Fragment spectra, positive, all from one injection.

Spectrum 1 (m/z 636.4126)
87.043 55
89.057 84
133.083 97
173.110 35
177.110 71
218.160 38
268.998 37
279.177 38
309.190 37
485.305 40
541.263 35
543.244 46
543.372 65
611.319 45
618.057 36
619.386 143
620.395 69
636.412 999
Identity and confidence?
Ion formula probably C28H62NO14+. This spectrum alone may not be enough to confirm it. RT = 195 s

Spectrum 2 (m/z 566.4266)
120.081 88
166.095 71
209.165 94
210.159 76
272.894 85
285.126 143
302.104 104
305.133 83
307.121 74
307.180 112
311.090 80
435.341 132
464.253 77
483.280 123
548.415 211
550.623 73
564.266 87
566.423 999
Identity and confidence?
Losses from the precursor: H2O to 548.415. No formula scored well. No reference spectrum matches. RT = 181 s

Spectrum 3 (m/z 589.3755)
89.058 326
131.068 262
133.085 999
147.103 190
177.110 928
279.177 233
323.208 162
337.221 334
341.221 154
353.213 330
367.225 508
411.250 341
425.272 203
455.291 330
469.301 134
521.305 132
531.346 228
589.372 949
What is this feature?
By mass alone: 89.058 C4H9O2+. Often a marker: 89.058 (polyethylene glycol unit); isomers are possible. No formula scored well. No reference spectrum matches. RT = 203 s

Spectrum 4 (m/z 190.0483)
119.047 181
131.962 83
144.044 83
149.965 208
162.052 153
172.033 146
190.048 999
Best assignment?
The ion is C10H8NO3+. This scan alone may not settle the call. RT = 113 s

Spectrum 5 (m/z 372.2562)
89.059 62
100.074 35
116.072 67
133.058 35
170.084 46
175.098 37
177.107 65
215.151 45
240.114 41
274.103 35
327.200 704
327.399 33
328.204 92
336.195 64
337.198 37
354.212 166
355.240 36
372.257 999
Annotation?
Losses from the precursor: C2H7N to 327.200. By mass alone: 116.072 C5H10NO2+, 89.059 C4H9O2+. No formula scored well. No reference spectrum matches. RT = 136 s

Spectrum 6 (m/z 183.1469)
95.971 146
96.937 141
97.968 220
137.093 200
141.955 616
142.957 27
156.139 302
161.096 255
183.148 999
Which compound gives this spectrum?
The ion is C10H19N2O+. This scan alone may not settle the call. Some main peaks are unassigned, so the spectrum may be mixed. RT = 202 s

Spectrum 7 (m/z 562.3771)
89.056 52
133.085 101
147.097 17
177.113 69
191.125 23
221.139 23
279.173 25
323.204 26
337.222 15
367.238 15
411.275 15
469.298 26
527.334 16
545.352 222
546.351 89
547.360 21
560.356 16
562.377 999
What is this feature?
Losses from the precursor: NH3 to 545.352. Ranked ion formulas (unconfirmed): C32H52NO7+, score 0.24. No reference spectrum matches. RT = 199 s

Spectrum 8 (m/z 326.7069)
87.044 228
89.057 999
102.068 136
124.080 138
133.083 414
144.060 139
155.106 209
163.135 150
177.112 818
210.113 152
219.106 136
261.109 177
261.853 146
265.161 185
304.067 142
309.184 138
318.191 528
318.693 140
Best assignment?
By mass alone: 87.044 C4H7O2+. No formula scored well. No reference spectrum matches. RT = 181 s

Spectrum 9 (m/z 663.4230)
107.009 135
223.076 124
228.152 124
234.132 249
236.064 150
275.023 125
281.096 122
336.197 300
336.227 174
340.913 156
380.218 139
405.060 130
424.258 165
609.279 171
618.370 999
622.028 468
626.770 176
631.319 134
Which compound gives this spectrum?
Losses from the precursor: C2H7N to 618.370. No formula scored well. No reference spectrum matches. RT = 174 s

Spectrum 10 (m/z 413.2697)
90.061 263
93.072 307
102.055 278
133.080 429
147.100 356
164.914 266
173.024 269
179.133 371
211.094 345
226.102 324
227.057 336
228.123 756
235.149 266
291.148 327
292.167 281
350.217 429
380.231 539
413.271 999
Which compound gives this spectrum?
By mass alone: 102.055 C4H8NO2+. No formula scored well. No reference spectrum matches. RT = 187 s

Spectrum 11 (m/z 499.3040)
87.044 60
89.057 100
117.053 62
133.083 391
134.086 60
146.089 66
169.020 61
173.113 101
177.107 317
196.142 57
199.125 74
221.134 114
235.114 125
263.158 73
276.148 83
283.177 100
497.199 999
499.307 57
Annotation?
By mass alone: 117.053 C5H9O3+, 87.044 C4H7O2+. No formula scored well. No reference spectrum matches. RT = 205 s

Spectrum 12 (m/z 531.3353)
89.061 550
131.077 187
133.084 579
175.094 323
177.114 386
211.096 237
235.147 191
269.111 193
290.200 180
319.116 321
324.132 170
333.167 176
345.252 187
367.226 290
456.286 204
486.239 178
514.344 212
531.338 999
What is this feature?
By mass alone: 89.061 C4H9O2+. Often a marker: 89.061 (polyethylene glycol unit); isomers are possible. No formula scored well. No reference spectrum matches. RT = 188 s

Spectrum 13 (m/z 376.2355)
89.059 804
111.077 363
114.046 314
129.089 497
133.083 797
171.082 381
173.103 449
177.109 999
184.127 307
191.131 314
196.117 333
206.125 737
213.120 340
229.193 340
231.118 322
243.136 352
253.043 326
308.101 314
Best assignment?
By mass alone: 89.059 C4H9O2+. Often a marker: 89.059 (polyethylene glycol unit); isomers are possible. No formula scored well. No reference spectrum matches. RT = 206 s

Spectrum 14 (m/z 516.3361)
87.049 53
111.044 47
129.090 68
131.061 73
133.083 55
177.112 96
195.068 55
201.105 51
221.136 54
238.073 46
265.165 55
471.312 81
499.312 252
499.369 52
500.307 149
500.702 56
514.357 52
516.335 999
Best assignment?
Losses from the precursor: NH3 to 499.312, CH3NO to 471.312. No formula scored well. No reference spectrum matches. RT = 204 s

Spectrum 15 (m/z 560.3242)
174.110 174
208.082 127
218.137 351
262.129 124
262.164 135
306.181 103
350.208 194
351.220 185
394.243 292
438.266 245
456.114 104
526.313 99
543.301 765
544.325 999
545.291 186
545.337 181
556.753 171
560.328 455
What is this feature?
Losses from the precursor: NH3 to 543.301. Ranked ion formulas (unconfirmed): C31H46NO8+, score 0.39; C28H50NO8S+, score 0.24. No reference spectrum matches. RT = 165 s

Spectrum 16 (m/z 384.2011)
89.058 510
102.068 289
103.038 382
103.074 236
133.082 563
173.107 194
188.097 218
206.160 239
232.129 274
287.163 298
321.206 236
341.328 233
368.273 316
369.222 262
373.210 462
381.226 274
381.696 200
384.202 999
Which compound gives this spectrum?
By mass alone: 103.038 C4H7O3+, 89.058 C4H9O2+. Often a marker: 89.058 (polyethylene glycol unit); isomers are possible. No formula scored well. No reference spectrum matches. RT = 190 s

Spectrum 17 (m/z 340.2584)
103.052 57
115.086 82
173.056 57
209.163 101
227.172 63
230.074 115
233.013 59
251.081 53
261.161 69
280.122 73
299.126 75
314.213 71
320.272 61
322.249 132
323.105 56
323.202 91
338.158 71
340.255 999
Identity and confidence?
Ion formula probably C18H34N3O3+. This scan alone may not settle the call. RT = 147 s

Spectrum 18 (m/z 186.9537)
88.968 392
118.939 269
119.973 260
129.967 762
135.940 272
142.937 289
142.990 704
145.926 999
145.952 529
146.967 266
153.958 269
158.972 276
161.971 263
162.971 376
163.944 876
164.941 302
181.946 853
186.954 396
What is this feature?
Likely inorganic or metal-containing ion. This scan alone may not settle the call. RT = 46 s

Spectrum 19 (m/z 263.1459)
83.047 141
97.101 264 C7H13+ (loss of C5H10O6)
109.099 124
118.046 125
125.091 161
143.083 124
145.098 105
155.037 172
171.100 245 C9H15O3+ (loss of C3H8O3)
188.140 118
189.113 295 C9H17O4+ (loss of C3H6O2)
206.136 335
219.053 112
227.126 999 C12H19O4+ (loss of 2 H2O)
233.060 139
245.135 901 C12H21O5+ (loss of H2O)
246.112 118
251.213 172
Best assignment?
Ion formula probably C12H23O6+. RT = 182 s

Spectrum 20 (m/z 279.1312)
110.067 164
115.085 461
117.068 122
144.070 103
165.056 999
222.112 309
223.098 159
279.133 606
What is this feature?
By mass alone: 115.085 C5H11N2O+. Ranked ion formulas (unconfirmed): C14H19N2O4+, score 0.13. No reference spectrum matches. RT = 169 s

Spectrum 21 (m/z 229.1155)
84.041 224
116.068 80
118.084 297 C5H12NO2+ (loss of C5H5NO2)
119.089 78
169.979 93
183.113 999 C9H15N2O2+ (loss of CH2O2)
183.151 88
184.116 162
211.131 74
212.111 61
213.004 22
214.142 39
229.118 965 C10H17N2O4+ (precursor)
What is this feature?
Ion C10H17N2O4+, likely [M+H]+ of C10H16N2O4; structure open. This scan alone may not settle the call. RT = 96 s.
Candidates for C10H16N2O4 [M+H]+, with the chance of each: Pyroglutamylvaline, CC(C)C(NC(=O)C1CCC(=O)N1)C(=O)O: 0.22; not listed: 0.78

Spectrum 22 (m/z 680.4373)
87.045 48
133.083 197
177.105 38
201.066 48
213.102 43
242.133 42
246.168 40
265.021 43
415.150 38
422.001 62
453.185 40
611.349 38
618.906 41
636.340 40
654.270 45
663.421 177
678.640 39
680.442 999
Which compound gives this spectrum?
By mass alone: 87.045 C4H7O2+. No formula scored well. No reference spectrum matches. RT = 200 s

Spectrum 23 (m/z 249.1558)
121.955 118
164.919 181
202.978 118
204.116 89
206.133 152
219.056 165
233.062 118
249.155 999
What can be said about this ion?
Ion formula probably C12H22N2NaO2+. Another ion of the same compound would help confirm this. RT = 73 s

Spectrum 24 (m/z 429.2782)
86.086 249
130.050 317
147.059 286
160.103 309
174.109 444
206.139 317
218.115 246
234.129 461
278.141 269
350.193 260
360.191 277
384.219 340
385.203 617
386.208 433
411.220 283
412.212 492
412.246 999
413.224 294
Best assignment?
Losses from the precursor: C2H7N to 384.219. No formula scored well. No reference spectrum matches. RT = 145 s

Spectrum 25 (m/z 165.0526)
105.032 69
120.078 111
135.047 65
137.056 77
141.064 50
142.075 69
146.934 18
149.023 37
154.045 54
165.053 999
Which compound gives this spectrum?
Ion formula probably C9H9O3+. This scan alone may not settle the call. RT = 49 s

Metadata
Source: Homo sapiens
MS platform: maXis
Preparation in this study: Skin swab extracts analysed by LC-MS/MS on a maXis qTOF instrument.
Sample: material: skin swab extract
Data set: skin swabs
